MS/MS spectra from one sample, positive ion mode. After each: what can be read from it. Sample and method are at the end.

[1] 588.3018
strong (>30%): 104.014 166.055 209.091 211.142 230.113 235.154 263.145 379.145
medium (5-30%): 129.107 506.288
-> Ion C29H42N5O8+, likely [M+H]+ of C29H41N5O8; structure open. This scan alone may not settle the call. Estimated probability 0.82. Observed at 172 s.

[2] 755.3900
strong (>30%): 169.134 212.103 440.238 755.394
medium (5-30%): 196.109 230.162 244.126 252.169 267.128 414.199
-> Ion C33H55N8O12+, likely [M+H]+ of C33H54N8O12; structure open. This scan alone may not settle the call. Estimated probability 0.79. Observed at 173 s.

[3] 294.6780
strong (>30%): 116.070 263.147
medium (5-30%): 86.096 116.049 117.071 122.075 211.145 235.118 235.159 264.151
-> Low-mass fragments fit 86.096 C5H12N+. Possible markers: 86.096 (leucine or isoleucine immonium). Observed at 174 s.

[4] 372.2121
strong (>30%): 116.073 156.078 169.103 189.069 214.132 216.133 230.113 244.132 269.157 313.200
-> Unknown. Observed at 174 s.

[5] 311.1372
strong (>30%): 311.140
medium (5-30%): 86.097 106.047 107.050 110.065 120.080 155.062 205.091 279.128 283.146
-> Ion formula probably C18H19N2O3+. This scan alone may not settle the call. Estimated probability 0.72. Observed at 174 s.

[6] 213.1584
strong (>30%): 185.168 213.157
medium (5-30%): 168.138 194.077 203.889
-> Ion formula probably C11H21N2O2+. Observed at 175 s.

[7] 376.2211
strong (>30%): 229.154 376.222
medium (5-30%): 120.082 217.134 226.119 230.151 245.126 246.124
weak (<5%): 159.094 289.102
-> Ion formula probably C20H30N3O4+. Estimated probability 0.65. Observed at 177 s.
Ranked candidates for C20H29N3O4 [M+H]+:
- 0.38 Phe-Pro-Ile, CCC(C)C(NC(=O)C1CCCN1C(=O)C(N)Cc1ccccc1)C(=O)O
- 0.07 CC(C)C(NC(=O)C1CCN(C(=O)C(N)Cc2ccccc2)CC1)C(=O)O
- 0.55 not listed

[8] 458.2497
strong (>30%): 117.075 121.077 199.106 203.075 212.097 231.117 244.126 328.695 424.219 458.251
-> No annotation. Observed at 178 s.

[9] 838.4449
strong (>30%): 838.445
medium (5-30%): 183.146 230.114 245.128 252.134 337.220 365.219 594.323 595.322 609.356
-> Ion formula probably C41H60N9O10+. Estimated probability 0.60. Observed at 180 s.
Ranked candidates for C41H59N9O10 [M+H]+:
- 0.19 CCC(C)C(NC(=O)C1CCCN1C(=O)CNC(=O)C1CCCN1C(=O)C(Cc1ccccc1)NC(=O)C1CCCN1)C(=O)N1CCCC1C(=O)NC(CC(N)=O)C(=O)O
- 0.81 not listed

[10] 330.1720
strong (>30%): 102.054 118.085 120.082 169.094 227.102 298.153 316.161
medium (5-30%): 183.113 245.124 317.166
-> Low-mass fragments fit 118.085 C5H12NO2+, 102.054 C4H8NO2+. Observed at 182 s.

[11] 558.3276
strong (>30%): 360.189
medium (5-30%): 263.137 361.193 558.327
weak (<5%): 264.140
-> [M+H]+ of C29H43N5O6; probably CC(C)C(N)C(=O)NC(C(=O)N1CCCC1C(=O)N1CCCC1C(=O)NC(Cc1ccccc1)C(=O)O)C(C)C or a near isomer. Estimated probability 0.78. Observed at 185 s.
Ranked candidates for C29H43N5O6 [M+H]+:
- 0.78 CC(C)C(N)C(=O)NC(C(=O)N1CCCC1C(=O)N1CCCC1C(=O)NC(Cc1ccccc1)C(=O)O)C(C)C
- 0.22 not listed

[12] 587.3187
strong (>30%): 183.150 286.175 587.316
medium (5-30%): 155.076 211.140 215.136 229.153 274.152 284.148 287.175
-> Ion C29H43N6O7+, likely [M+H]+ of C29H42N6O7; structure open. This scan alone may not settle the call. Estimated probability 0.79. Observed at 185 s.
Ranked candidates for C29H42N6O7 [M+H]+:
- 0.09 CC(C)CC(NC(=O)C1CCCN1C(=O)C(Cc1ccccc1)NC(=O)C1CCCN1C(=O)CN)C(=O)NCC(=O)O (in silico)
- 0.04 CCC(C)C(NC(=O)C1CCCN1C(=O)C(Cc1ccccc1)NC(=O)C1CCCN1C(=O)CN)C(=O)NCC(=O)O (in silico)
- 0.87 not listed

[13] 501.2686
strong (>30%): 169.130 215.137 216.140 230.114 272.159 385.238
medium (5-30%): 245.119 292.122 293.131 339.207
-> Ion formula probably C27H33N8O2+. This scan alone may not settle the call. Estimated probability 0.66. Observed at 186 s.
Ranked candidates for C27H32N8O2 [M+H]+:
- 0.24 CCc1nc(N)nc(N)c1-c1ccc(OCCCOc2ccc(-c3c(N)nc(N)nc3CC)cc2)cc1
- 0.76 not listed

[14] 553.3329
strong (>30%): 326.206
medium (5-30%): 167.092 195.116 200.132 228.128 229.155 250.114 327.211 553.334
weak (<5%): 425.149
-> [M+H]+ of C26H44N6O7; a weak lead is CCC(C)C(NC(=O)C(N)CC(N)=O)C(=O)N1CCCC1C(=O)N1CCCC1C(=O)NC(CC(C)C)C(=O)O or something close to it. This scan alone may not settle the call. Estimated probability 0.51. Observed at 187 s.
Ranked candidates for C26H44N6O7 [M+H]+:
- 0.29 CCC(C)C(NC(=O)C(N)CC(N)=O)C(=O)N1CCCC1C(=O)N1CCCC1C(=O)NC(CC(C)C)C(=O)O
- 0.04 CCC(C)C(NC(=O)C1CCCN1C(=O)C1CCCN1C(=O)C(NC(=O)C(N)CC(N)=O)C(C)CC)C(=O)O (in silico)
- 0.67 not listed

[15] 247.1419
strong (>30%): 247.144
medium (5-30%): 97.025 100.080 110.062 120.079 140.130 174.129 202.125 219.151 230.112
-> The ion is C14H19N2O2+. This scan alone may not settle the call. Observed at 188 s.

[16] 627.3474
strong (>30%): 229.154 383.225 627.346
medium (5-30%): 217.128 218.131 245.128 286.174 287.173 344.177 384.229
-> Ion C32H47N6O7+, likely [M+H]+ of C32H46N6O7; structure open. Estimated probability 0.75. Observed at 188 s.
Ranked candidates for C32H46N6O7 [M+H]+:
- 0.44 Isoleucine, L-prolyl-phenylalanyl-prolylglycyl-prolyl-, CCC(C)C(NC(=O)C1CCCN1C(=O)CNC(=O)C1CCCN1C(=O)C(Cc1ccccc1)NC(=O)C1CCCN1)C(=O)O
- 0.56 not listed

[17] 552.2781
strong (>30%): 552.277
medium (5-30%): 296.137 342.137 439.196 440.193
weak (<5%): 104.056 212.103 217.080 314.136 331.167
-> Ion C27H39N5NaO6+, likely [M+Na]+ of C27H39N5O6; structure open. This scan alone may not settle the call. Estimated probability 0.76. Observed at 194 s.
Ranked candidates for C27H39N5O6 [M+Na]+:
- 0.35 CCC(C)C(NC(=O)C1CCCN1C(=O)C(Cc1ccccc1)NC(=O)C1CCCN1C(=O)CN)C(=O)O
- 0.08 CC(C)CC(NC(=O)C1CCCN1C(=O)C(Cc1ccccc1)NC(=O)C1CCCN1C(=O)CN)C(=O)O
- 0.57 not listed

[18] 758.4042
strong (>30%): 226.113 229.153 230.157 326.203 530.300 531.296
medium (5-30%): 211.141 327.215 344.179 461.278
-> Ion C37H56N7O10+, likely [M+H]+ of C37H55N7O10; structure open. This scan alone may not settle the call. Estimated probability 0.80. Observed at 194 s.
Ranked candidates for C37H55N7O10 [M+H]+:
- 0.16 CC(NC(=O)C(N)C(C)C)C(=O)N1CCCC1C(=O)NC(Cc1ccccc1)C(=O)N1CCCC1C(=O)NC(CCC(=O)O)C(=O)NC(C(=O)O)C(C)C (in silico)
- 0.84 not listed

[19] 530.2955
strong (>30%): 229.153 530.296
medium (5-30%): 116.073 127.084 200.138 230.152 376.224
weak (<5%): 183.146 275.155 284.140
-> [M+H]+ of C27H39N5O6; a weak lead is CCC(C)C(NC(=O)C1CCCN1C(=O)CNC(=O)C1CCCN1C(=O)C(N)Cc1ccccc1)C(=O)O or something close to it. This scan alone may not settle the call. Estimated probability 0.52. Observed at 196 s.
Ranked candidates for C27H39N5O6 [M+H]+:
- 0.33 CCC(C)C(NC(=O)C1CCCN1C(=O)CNC(=O)C1CCCN1C(=O)C(N)Cc1ccccc1)C(=O)O
- 0.07 CC(C)CC(NC(=O)C1CCCN1C(=O)CNC(=O)C1CCCN1C(=O)C(N)Cc1ccccc1)C(=O)O (in silico)
- 0.03 CCC(C)C(NC(=O)C1CCCN1C(=O)C(Cc1ccccc1)NC(=O)C1CCCN1C(=O)CN)C(=O)O
- 0.57 not listed

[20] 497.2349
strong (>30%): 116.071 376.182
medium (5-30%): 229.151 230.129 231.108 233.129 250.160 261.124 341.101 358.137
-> Low-mass fragments fit 116.071 C5H10NO2+. Observed at 198 s.

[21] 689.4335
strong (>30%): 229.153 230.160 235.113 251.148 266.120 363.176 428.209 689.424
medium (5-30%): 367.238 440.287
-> Ion C34H57N8O7+, likely [M+H]+ of C34H56N8O7; structure open. This scan alone may not settle the call. Estimated probability 0.87. Observed at 198 s.
Ranked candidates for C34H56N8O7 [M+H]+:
- 0.22 CC(C)CC(NC(=O)C1CCCN1C(=O)C(CC(C)C)NC(=O)C1CCCN1C(=O)C(CC(C)C)NC(=O)C(N)Cc1cnc[nH]1)C(=O)O
- 0.78 not listed

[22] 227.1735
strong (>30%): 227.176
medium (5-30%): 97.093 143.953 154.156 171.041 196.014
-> The ion is C12H23N2O2+. This scan alone may not settle the call. Observed at 201 s.

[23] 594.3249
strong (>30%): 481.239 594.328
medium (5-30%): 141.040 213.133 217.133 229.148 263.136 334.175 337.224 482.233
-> [M+Na]+ of C30H45N5O6; a weak lead is CC(C)CC(NC(=O)C(Cc1ccccc1)NC(=O)C1CCCN1C(=O)C1CCCN1C(=O)C(N)C(C)C)C(=O)O or something close to it. This ion alone may not settle the call. Estimated probability 0.51. Observed at 204 s.

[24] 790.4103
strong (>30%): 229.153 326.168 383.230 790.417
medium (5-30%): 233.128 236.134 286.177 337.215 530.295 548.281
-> [M+H]+ of C41H55N7O9; probably CCC(C)C(NC(=O)C1CCCN1C(=O)CNC(=O)C1CCCN1C(=O)C(Cc1ccccc1)NC(=O)C1CCCN1C(=O)C(N)Cc1ccc(O)cc1)C(=O)O or a near isomer. Estimated probability 0.71. Observed at 207 s.
Ranked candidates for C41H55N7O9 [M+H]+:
- 0.71 CCC(C)C(NC(=O)C1CCCN1C(=O)CNC(=O)C1CCCN1C(=O)C(Cc1ccccc1)NC(=O)C1CCCN1C(=O)C(N)Cc1ccc(O)cc1)C(=O)O
- 0.29 not listed

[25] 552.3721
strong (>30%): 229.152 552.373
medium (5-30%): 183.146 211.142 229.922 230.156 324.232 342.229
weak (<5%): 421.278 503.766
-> Ion formula probably C28H50N5O6+. Estimated probability 0.65. Observed at 209 s.
Ranked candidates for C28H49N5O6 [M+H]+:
- 0.15 CCC(C)C(N)C(=O)N1CCCC1C(=O)NC(C(=O)N1CCCC1C(=O)NC(C(=O)O)C(C)CC)C(C)CC (in silico)
- 0.85 not listed

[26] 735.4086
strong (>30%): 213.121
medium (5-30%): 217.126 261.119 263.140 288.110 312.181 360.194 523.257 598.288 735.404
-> [M+H]+ of C39H54N6O8; a weak lead is CC(C)CC(N)C(=O)NC(C(=O)NC(Cc1ccc(O)cc1)C(=O)N1CCCC1C(=O)NC(Cc1ccccc1)C(=O)N1CCCC1C(=O)O)C(C)C or something close to it. This scan alone may not settle the call. Estimated probability 0.51. Observed at 211 s.
Ranked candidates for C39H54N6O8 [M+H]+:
- 0.31 CC(C)CC(N)C(=O)NC(C(=O)NC(Cc1ccc(O)cc1)C(=O)N1CCCC1C(=O)NC(Cc1ccccc1)C(=O)N1CCCC1C(=O)O)C(C)C
- 0.69 not listed

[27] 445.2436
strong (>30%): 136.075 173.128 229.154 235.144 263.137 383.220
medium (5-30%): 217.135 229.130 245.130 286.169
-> Formula candidates: C23H33N4O5+ 0.08. Observed at 215 s.

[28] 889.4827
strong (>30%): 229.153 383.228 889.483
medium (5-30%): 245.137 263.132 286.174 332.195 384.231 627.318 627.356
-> Ion formula probably C46H65N8O10+. Estimated probability 0.60. Observed at 215 s.
Ranked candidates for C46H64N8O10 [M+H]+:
- 0.14 CCC(C)C(NC(=O)C1CCCN1C(=O)CNC(=O)C1CCCN1C(=O)C(Cc1ccccc1)NC(=O)C1CCCN1C(=O)C(Cc1ccc(O)cc1)NC(=O)C(N)C(C)C)C(=O)O
- 0.86 not listed

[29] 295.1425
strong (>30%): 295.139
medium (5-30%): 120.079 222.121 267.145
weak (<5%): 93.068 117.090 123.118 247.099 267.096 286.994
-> Ion formula probably C18H19N2O2+. Estimated probability 0.51. Observed at 217 s.

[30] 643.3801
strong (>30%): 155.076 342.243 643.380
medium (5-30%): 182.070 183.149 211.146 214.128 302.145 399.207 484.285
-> Ion formula probably C33H51N6O7+. Estimated probability 0.58. Observed at 219 s.
Ranked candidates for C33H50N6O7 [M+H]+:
- 0.24 CCC(C)C(NC(=O)C1CCCN1C(=O)C(Cc1ccccc1)NC(=O)C1CCCN1C(=O)CN)C(=O)NC(CC(C)C)C(=O)O
- 0.20 CCC(C)C(NC(=O)C(NC(=O)C1CCCN1C(=O)C(Cc1ccccc1)NC(=O)C1CCCN1C(=O)CN)C(C)CC)C(=O)O
- 0.11 CCC(C)C(N)C(=O)NCC(=O)NC(Cc1ccccc1)C(=O)N1CCCC1C(=O)NC(CC(C)C)C(=O)N1CCCC1C(=O)O
- 0.45 not listed

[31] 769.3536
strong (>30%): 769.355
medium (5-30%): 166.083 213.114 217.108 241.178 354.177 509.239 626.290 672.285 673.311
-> Ion C39H50N6NaO9+, likely [M+Na]+ of C39H50N6O9; structure open. This ion alone may not settle the call. Estimated probability 0.82. Observed at 224 s.

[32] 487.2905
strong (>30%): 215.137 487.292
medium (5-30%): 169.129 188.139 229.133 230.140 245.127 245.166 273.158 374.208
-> Ion C26H39N4O5+, likely [M+H]+ of C26H38N4O5; structure open. This scan alone may not settle the call. Estimated probability 0.72. Observed at 225 s.

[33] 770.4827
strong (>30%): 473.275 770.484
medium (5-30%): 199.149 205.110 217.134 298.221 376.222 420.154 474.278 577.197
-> Ion C40H64N7O8+, likely [M+H]+ of C40H63N7O8; structure open. This scan alone may not settle the call. Estimated probability 0.83. Observed at 228 s.
Ranked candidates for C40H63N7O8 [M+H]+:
- 0.13 CC(C)CC(NC(=O)C(Cc1ccccc1)NC(=O)C1CCCN1C(=O)C1CCCN1C(=O)C(NC(=O)C(NC(=O)C(N)C(C)C)C(C)C)C(C)C)C(=O)O (in silico)
- 0.87 not listed

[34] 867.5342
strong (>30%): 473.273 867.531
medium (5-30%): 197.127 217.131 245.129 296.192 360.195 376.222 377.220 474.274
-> Ion C45H71N8O9+, likely [M+H]+ of C45H70N8O9; structure open. This scan alone may not settle the call. Estimated probability 0.74. Observed at 232 s.

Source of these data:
Organism or sample type: Staphylococcus aureus
Acquired on: maXis
Extract: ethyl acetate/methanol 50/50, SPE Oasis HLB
Material: bacterial isolate extract
Clinical group: atopic dermatitis
Project: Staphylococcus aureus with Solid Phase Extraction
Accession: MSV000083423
